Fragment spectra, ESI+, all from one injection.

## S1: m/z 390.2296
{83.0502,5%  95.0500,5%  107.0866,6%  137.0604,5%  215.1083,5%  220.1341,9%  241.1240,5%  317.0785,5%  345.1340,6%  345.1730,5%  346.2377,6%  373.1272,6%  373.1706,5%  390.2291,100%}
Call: Ion formula probably C22H32NO5+. Confidence 0.89. Elutes at 5.3 min.
Peak assignments: 390.2291 = precursor; 345.1730 = C20H25O5+; 241.1240 = C16H17O2+; 220.1341 = C13H18NO2+; 215.1083 = C14H15O2+; 137.0604 = C8H9O2+; 107.0866 = C8H11+; 95.0500 = C6H7O+; 83.0502 = C5H7O+

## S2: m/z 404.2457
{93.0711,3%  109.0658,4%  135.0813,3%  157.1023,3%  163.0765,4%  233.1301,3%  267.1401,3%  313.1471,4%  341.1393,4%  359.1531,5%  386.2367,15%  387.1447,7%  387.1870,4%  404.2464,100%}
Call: Ion formula probably C23H34NO5+. Confidence 0.80. Elutes at 5.3 min.
Structure candidates, most likely first: Epoxideoxycorticosterone acetate, CC(=O)OCC(=O)C12OC1CC1C3CCC4=CC(=O)CCC4(C)C3CCC12C as [M+NH4]+ (20%); COCC1(C(N)=O)OC12CCC1C3CCC4=CC(=O)CCC4(C)C3C(O)CC12C as [M+H]+ (3%); not listed (77%)
Peak assignments: 404.2464 = precursor; 386.2367 = C23H32NO4+; 163.0765 = C10H11O2+; 157.1023 = C12H13+; 109.0658 = C7H9O+; 93.0711 = C7H9+

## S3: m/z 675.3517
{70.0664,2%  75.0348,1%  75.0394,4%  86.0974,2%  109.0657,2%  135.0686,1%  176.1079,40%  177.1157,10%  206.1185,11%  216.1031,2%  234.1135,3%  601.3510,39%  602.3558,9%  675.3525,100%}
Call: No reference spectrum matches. Formula: undetermined. Precursor loses C2H2O3 to 601.3510. By mass alone: 70.0664 C4H8N+. Elutes at 5.3 min.

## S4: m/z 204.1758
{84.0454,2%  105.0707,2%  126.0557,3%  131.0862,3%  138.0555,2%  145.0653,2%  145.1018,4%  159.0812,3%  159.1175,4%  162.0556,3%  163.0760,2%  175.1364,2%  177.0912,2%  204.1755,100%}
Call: The ion is C14H22N+. Elutes at 5.4 min.

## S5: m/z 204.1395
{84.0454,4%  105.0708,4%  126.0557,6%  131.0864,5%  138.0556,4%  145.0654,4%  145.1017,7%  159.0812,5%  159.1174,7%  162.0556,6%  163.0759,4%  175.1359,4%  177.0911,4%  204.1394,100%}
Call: Ion formula probably C13H18NO+. Confidence 0.84. Elutes at 5.4 min.
Peak assignments: 204.1394 = precursor; 175.1359 = C12H17N+•; 159.1174 = C12H15+; 159.0812 = C11H11O+; 145.1017 = C11H13+; 145.0654 = C10H9O+; 131.0864 = C10H11+; 105.0708 = C8H9+; 84.0454 = C4H6NO+

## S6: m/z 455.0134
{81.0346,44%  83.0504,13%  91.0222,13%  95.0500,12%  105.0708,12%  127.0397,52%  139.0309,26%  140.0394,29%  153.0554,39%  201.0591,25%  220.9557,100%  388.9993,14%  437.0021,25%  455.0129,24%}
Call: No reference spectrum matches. Formula: undetermined. Precursor loses H2O to 437.0021. By mass alone: 105.0708 C8H9+, 95.0500 C6H7O+, 83.0504 C5H7O+, 81.0346 C5H5O+. Elutes at 5.4 min.

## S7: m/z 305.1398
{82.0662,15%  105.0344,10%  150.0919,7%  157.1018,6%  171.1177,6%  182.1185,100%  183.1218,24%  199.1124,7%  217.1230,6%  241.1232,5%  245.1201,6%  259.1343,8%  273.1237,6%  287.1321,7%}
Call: Likely formula C17H20O5 ([M+H]+, ion C17H21O5+). Elutes at 5.4 min.

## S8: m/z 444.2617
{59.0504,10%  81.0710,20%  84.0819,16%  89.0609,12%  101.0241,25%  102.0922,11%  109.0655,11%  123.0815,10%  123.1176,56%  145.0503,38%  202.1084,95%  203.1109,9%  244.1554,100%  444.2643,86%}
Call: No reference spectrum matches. Candidate ion formulas, none certain: C22H38NO8+ (score 0.76, explains 86%). Assuming C22H38NO8+: assigned ions: 244.1554 C12H22NO4+, 202.1084 C9H16NO4+, 145.0503 C6H9O4+, 123.1176 C9H15+, 109.0655 C7H9O+, 101.0241 C4H5O3+, 89.0609 C4H9O2+, 81.0710 C6H9+, 59.0504 C3H7O+. Elutes at 5.4 min.

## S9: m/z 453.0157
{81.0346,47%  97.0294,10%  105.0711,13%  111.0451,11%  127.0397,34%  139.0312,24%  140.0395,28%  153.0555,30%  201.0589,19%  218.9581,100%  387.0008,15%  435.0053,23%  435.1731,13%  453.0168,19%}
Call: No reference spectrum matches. Formula: undetermined. Precursor loses H2O to 435.0053. By mass alone: 153.0555 C8H9O3+, 111.0451 C6H7O2+, 105.0711 C8H9+, 97.0294 C5H5O2+, 81.0346 C5H5O+. Elutes at 5.5 min.

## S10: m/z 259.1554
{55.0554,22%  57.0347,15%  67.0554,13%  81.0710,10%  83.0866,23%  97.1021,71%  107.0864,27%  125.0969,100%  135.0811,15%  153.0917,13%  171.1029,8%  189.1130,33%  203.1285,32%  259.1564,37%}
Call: Likely formula C13H22O5 ([M+H]+, ion C13H23O5+). Confidence 0.86. Elutes at 5.5 min.
Structure candidates for C13H22O5 [M+H]+, most likely first: COC(=O)CCCCCCCC(=O)OCC1CO1 (in silico) (5%); 9-[(3-methyloxiran-2-yl)methoxy]-9-oxononanoic acid, CC1OC1COC(=O)CCCCCCCC(=O)O (4%); 10-(oxiran-2-ylmethoxy)-10-oxodecanoic acid, O=C(O)CCCCCCCCC(=O)OCC1CO1 (3%); not listed (88%)
Peak assignments: 259.1564 = precursor; 203.1285 = C10H19O4+; 189.1130 = C9H17O4+; 171.1029 = C9H15O3+; 153.0917 = C9H13O2+; 125.0969 = C8H13O+; 107.0864 = C8H11+; 97.1021 = C7H13+; 83.0866 = C6H11+; 81.0710 = C6H9+; 67.0554 = C5H7+; 57.0347 = C3H5O+; 55.0554 = C4H7+

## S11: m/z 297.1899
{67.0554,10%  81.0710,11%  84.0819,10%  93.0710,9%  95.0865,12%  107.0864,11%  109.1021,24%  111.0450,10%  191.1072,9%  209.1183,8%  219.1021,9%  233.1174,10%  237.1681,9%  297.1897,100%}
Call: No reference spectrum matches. Formula: undetermined. Precursor loses C2H4O2 to 237.1681. By mass alone: 111.0450 C6H7O2+, 109.1021 C8H13+, 107.0864 C8H11+, 95.0865 C7H11+, 93.0710 C7H9+, 84.0819 C5H10N+, 81.0710 C6H9+, 67.0554 C5H7+. Often a marker: 84.0819 (lysine or pipecolate immonium); isomers are possible. Elutes at 5.5 min.

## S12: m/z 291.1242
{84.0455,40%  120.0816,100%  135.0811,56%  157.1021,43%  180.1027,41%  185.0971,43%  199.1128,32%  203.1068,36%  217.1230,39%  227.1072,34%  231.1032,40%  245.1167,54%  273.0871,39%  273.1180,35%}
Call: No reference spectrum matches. Formula: undetermined. Precursor loses C2H4O2 to 231.1032, CH2O2 + H2O to 227.1072, C2H2O3 to 217.1230. By mass alone: 157.1021 C12H13+, 120.0816 C8H10N+, 84.0455 C4H6NO+. Often a marker: 120.0816 (phenylalanine immonium), 84.0455 (glutamate or glutamine fragment); isomers are possible. Elutes at 5.5 min.

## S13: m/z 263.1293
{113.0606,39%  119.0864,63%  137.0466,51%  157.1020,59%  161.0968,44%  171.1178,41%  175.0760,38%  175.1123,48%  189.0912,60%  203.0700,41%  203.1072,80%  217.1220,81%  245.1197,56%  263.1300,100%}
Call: Likely formula C15H18O4 ([M+H]+, ion C15H19O4+). Confidence 0.84. Elutes at 5.6 min.
Peak assignments: 263.1300 = precursor; 245.1197 = C15H17O3+; 203.1072 = C13H15O2+; 189.0912 = C12H13O2+; 175.1123 = C12H15O+; 175.0760 = C11H11O2+; 171.1178 = C13H15+; 161.0968 = C11H13O+; 157.1020 = C12H13+; 119.0864 = C9H11+; 113.0606 = C6H9O2+

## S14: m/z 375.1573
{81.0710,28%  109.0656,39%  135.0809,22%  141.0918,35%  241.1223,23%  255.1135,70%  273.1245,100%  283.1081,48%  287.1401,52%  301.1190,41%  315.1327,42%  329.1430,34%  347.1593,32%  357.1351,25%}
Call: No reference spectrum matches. Candidate ion formulas, none certain: C19H23N2O6+ (score 0.25, explains 76%). By mass alone: 109.0656 C7H9O+, 81.0710 C6H9+. Elutes at 5.6 min.

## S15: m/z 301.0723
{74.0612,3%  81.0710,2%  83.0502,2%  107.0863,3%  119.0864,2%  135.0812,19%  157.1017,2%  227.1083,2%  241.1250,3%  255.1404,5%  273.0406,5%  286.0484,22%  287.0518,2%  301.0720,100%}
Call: The ion is C16H13O6+. Elutes at 5.8 min.

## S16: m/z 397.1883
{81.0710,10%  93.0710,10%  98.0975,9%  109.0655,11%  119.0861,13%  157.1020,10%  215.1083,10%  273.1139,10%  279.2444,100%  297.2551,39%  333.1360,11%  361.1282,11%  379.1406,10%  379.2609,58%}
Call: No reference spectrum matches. Formula: undetermined. By mass alone: 157.1020 C12H13+, 119.0861 C9H11+, 109.0655 C7H9O+, 98.0975 C6H12N+, 93.0710 C7H9+, 81.0710 C6H9+. Elutes at 5.9 min.

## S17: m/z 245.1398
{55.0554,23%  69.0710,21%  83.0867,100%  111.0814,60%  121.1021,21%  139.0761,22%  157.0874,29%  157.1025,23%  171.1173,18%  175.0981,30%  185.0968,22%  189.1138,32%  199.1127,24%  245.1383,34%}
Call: Likely formula C12H20O5 ([M+H]+, ion C12H21O5+). Confidence 0.80. Elutes at 5.9 min.
Peak assignments: 245.1383 = precursor; 189.1138 = C9H17O4+; 175.0981 = C8H15O4+; 157.0874 = C8H13O3+; 139.0761 = C8H11O2+; 111.0814 = C7H11O+; 83.0867 = C6H11+; 69.0710 = C5H9+; 55.0554 = C4H7+

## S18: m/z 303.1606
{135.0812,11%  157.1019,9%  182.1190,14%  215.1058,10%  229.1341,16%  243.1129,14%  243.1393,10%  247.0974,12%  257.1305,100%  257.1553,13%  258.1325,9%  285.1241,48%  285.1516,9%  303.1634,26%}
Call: Ion formula probably C18H23O4+. Elutes at 5.9 min.

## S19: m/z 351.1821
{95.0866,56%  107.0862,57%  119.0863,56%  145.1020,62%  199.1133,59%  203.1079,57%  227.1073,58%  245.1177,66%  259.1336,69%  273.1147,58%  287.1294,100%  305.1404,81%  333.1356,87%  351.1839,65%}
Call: Likely formula C19H26O6 ([M+H]+, ion C19H27O6+). Confidence 0.84. Elutes at 5.9 min.
Peak assignments: 351.1839 = precursor; 305.1404 = C17H21O5+; 287.1294 = C17H19O4+; 273.1147 = C16H17O4+; 259.1336 = C16H19O3+; 245.1177 = C15H17O3+; 203.1079 = C13H15O2+; 199.1133 = C14H15O+; 145.1020 = C11H13+; 119.0863 = C9H11+; 107.0862 = C8H11+; 95.0866 = C7H11+

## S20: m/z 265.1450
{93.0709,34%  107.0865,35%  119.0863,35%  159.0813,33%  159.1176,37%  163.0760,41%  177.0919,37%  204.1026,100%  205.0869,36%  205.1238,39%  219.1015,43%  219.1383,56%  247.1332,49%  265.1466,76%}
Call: Likely formula C15H20O4 ([M+H]+, ion C15H21O4+). Confidence 0.95. Elutes at 5.9 min.
Peak assignments: 265.1466 = precursor; 247.1332 = C15H19O3+; 219.1383 = C14H19O2+; 205.1238 = C13H17O2+; 205.0869 = C12H13O3+; 177.0919 = C11H13O2+; 163.0760 = C10H11O2+; 159.1176 = C12H15+; 159.0813 = C11H11O+; 119.0863 = C9H11+; 107.0865 = C8H11+; 93.0709 = C7H9+

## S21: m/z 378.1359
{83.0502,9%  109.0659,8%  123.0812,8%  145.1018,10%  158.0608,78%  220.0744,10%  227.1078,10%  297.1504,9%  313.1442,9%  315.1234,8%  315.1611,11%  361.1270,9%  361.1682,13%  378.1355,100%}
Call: Probably not a sample metabolite as such: calcium adduct ion, CaC15H29NO5Cl+. Confidence 0.51. Elutes at 6.0 min.

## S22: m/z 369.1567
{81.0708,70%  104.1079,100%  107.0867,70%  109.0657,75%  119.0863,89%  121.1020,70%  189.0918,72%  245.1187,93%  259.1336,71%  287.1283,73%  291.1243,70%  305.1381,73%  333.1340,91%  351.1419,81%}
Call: Likely formula C18H24O8 ([M+H]+, ion C18H25O8+). Confidence 0.97. Elutes at 6.0 min.
Peak assignments: 333.1340 = C18H21O6+; 291.1243 = C16H19O5+; 287.1283 = C17H19O4+; 259.1336 = C16H19O3+; 245.1187 = C15H17O3+; 189.0918 = C12H13O2+; 119.0863 = C9H11+; 109.0657 = C7H9O+; 107.0867 = C8H11+; 81.0708 = C6H9+

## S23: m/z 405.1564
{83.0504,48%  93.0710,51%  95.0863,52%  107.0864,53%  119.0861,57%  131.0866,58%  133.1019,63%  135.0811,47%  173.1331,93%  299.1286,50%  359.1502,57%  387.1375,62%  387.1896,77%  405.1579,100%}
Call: Ion formula probably C21H25O8+. Confidence 0.84. Elutes at 6.0 min.
Peak assignments: 405.1579 = precursor; 359.1502 = C20H23O6+; 299.1286 = C18H19O4+; 173.1331 = C13H17+; 131.0866 = C10H11+; 119.0861 = C9H11+; 107.0864 = C8H11+; 95.0863 = C7H11+; 93.0710 = C7H9+; 83.0504 = C5H7O+

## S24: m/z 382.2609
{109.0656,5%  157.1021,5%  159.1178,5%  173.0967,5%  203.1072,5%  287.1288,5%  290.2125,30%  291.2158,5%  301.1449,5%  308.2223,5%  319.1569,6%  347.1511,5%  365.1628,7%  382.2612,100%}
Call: Ion formula probably C21H36NO5+. Confidence 0.72. Elutes at 6.0 min.
Peak assignments: 382.2612 = precursor; 308.2223 = C18H30NO3+; 290.2125 = C18H28NO2+; 203.1072 = C13H15O2+; 173.0967 = C12H13O+; 159.1178 = C12H15+; 157.1021 = C12H13+; 109.0656 = C7H9O+

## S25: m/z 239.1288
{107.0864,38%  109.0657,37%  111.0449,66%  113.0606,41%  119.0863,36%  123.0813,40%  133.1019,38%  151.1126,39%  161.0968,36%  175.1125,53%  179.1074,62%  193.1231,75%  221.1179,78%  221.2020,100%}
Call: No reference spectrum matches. Formula: undetermined. Precursor loses H2O to 221.1179, CH2O2 to 193.1231, C2H4O2 to 179.1074, CH2O2 + H2O to 175.1125. By mass alone: 119.0863 C9H11+, 113.0606 C6H9O2+, 111.0449 C6H7O2+, 109.0657 C7H9O+, 107.0864 C8H11+. Elutes at 6.0 min.

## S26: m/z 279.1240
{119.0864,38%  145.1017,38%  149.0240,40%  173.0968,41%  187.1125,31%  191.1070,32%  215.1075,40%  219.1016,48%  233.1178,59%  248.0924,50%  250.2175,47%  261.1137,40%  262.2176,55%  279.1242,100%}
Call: Likely formula C15H18O5 ([M+H]+, ion C15H19O5+). Confidence 0.87. Elutes at 6.1 min.
Peak assignments: 279.1242 = precursor; 261.1137 = C15H17O4+; 233.1178 = C14H17O3+; 215.1075 = C14H15O2+; 191.1070 = C12H15O2+; 187.1125 = C13H15O+; 173.0968 = C12H13O+; 149.0240 = C8H5O3+; 145.1017 = C11H13+; 119.0864 = C9H11+

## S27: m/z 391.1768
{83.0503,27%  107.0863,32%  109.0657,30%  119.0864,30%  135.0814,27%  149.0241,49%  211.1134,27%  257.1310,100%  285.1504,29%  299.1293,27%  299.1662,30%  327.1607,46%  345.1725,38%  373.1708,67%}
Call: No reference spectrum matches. Formula: undetermined. Precursor loses CH2O2 to 345.1725, CH2O2 + H2O to 327.1607, C6H12O6 to 211.1134. By mass alone: 119.0864 C9H11+, 109.0657 C7H9O+, 107.0863 C8H11+, 83.0503 C5H7O+. Elutes at 6.1 min.

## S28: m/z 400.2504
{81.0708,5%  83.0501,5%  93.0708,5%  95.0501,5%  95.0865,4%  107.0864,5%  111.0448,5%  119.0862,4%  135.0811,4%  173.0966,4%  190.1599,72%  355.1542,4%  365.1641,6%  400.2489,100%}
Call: Ion formula probably C24H34NO4+. Confidence 0.51. Elutes at 6.2 min.
Peak assignments: 400.2489 = precursor; 190.1599 = C13H20N+; 173.0966 = C12H13O+; 119.0862 = C9H11+; 111.0448 = C6H7O2+; 107.0864 = C8H11+; 95.0865 = C7H11+; 95.0501 = C6H7O+; 93.0708 = C7H9+; 83.0501 = C5H7O+; 81.0708 = C6H9+

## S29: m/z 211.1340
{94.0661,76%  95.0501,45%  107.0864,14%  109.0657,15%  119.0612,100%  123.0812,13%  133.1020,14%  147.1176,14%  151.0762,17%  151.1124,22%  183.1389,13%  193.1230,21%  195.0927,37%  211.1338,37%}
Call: Likely formula C12H18O3 ([M+H]+, ion C12H19O3+). Confidence 0.78. Elutes at 6.4 min.
Peak assignments: 211.1338 = precursor; 193.1230 = C12H17O2+; 183.1389 = C11H19O2+; 151.1124 = C10H15O+; 151.0762 = C9H11O2+; 147.1176 = C11H15+; 109.0657 = C7H9O+; 107.0864 = C8H11+; 95.0501 = C6H7O+

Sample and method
Listed for the study as a whole: Synechococcus, environmental samples
Instrument: Q Exactive
Method: Pos mode, MS2
Study: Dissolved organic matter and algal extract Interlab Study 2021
